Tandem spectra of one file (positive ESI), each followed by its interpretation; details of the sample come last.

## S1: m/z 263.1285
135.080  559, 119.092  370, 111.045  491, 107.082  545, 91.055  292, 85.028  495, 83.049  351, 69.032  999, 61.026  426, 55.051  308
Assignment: Composition C15H19O4+; not identified further. This scan alone may not settle the call. Retention 25.5 min.

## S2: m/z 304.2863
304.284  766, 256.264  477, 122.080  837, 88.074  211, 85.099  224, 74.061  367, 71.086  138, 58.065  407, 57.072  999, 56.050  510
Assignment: Likely formula C17H37NO3 ([M+H]+, ion C17H38NO3+). Class: Organonitrogen compounds. Confidence 0.82. Retention 25.5 min.
Candidates for C17H37NO3 [M+H]+, with the chance of each: N,N-bis(2-hydroxyethyl)tridecan-1-amine oxide, CCCCCCCCCCCCC[N+]([O-])(CCO)CCO, p=49%; none of these, p=51%
Annotated peaks: 56.050 C3H6N+; 58.065 C3H8N+; 71.086 C5H11+; 74.061 C3H8NO+; 88.074 C4H10NO+; 122.080 C4H12NO3+; 256.264 C16H34NO+ loss of CH4O2; 304.284 precursor

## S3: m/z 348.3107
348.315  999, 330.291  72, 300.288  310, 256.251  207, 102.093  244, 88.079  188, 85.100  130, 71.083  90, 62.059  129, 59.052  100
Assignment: Small ions: 85.100 C6H13+, 62.059 C2H8NO+. Formula: undetermined. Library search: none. Retention 25.6 min.

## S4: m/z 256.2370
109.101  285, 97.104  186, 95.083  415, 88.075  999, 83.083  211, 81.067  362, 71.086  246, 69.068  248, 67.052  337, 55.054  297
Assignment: Small ions: 109.101 C8H13+, 88.075 C4H10NO+, 71.086 C5H11+, 55.054 C4H7+. Formula: undetermined. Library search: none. Retention 25.6 min.

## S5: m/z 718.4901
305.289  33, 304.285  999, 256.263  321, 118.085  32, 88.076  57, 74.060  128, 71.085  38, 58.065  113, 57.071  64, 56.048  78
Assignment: Small ions: 88.076 C4H10NO+, 74.060 C3H8NO+, 58.065 C3H8N+, 57.071 C4H9+, 56.048 C3H6N+. Formula: undetermined. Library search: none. Retention 25.7 min.

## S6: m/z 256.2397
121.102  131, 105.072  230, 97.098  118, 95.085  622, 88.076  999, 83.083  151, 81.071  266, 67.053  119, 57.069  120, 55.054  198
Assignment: Small ions: 95.085 C7H11+, 88.076 C4H10NO+, 55.054 C4H7+. Formula: undetermined. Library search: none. Retention 25.7 min.

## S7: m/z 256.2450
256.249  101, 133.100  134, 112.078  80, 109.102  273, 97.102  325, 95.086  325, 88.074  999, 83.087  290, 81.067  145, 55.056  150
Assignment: Formula: undetermined. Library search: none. Retention 25.7 min.

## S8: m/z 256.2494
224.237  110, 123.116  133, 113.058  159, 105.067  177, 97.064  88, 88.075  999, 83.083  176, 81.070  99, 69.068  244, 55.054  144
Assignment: Small ions: 55.054 C4H7+. Formula: undetermined. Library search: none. Retention 25.7 min.

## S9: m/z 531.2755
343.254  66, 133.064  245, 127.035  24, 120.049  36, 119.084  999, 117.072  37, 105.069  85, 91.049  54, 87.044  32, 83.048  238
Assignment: Candidate ion formulas, none certain: C25H43N2O8S+ (95% of fragment height). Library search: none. Retention 25.8 min.

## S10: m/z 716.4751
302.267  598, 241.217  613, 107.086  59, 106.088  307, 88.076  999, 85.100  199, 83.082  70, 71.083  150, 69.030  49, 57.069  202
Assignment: Small ions: 107.086 C8H11+, 88.076 C4H10NO+, 85.100 C6H13+, 57.069 C4H9+. Formula: undetermined. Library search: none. Retention 25.9 min.

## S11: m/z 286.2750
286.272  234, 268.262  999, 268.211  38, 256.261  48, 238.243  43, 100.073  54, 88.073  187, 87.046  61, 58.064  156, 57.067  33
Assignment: Likely formula C17H35NO2 ([M+H]+, ion C17H36NO2+). Confidence 0.86. Retention 25.9 min.
Annotated peaks: 58.064 C3H8N+; 256.261 C16H34NO+ loss of CH2O; 268.262 C17H34NO+ loss of H2O; 286.272 precursor

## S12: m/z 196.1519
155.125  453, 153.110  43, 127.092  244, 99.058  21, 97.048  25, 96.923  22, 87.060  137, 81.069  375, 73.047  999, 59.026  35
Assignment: Reads as siloxane background ion. Confidence 0.95. Retention 26.0 min.

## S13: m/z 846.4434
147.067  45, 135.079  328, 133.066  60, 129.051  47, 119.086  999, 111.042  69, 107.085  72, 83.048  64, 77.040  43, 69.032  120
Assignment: Small ions: 119.086 C9H11+, 107.085 C8H11+. Formula: undetermined. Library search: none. Retention 26.0 min.

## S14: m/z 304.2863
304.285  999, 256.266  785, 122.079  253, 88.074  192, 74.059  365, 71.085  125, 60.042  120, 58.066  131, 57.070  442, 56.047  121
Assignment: Small ions: 74.059 C3H8NO+, 71.085 C5H11+, 57.070 C4H9+. Formula: undetermined. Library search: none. Retention 26.0 min.

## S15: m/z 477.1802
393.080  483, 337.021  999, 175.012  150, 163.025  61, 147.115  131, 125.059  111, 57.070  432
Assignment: Ion formula probably C21H35O8P2+. This scan alone may not settle the call. Confidence 0.73. Retention 26.3 min.
Candidates for C21H34O8P2 [M+H]+, with the chance of each: CCOP1(=O)OCC2(CO1)COP(=O)(Oc1ccc(C(C)(C)C)cc1C(C)(C)C)OC2 (in silico), p=7%; CCOP1(=O)OCC2(CO1)COP(=O)(Oc1c(C(C)(C)C)cccc1C(C)(C)C)OC2 (in silico), p=3%; none of these, p=90%
Annotated peaks: 57.070 C4H9+; 125.059 C7H9O2+; 147.115 C11H15+; 337.021 C11H15O8P2+

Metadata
Species: Vibrio cholerae
MS platform: 6530A Q-TOF LC/MS
Sample metadata: medium: Lysogeny Broth; strain: O1 El Tor A1552 smooth variant
Project: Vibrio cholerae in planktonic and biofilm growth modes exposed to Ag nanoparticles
Keywords: vibrio cholerae, silver nanoparticles, planktonic, biofilm
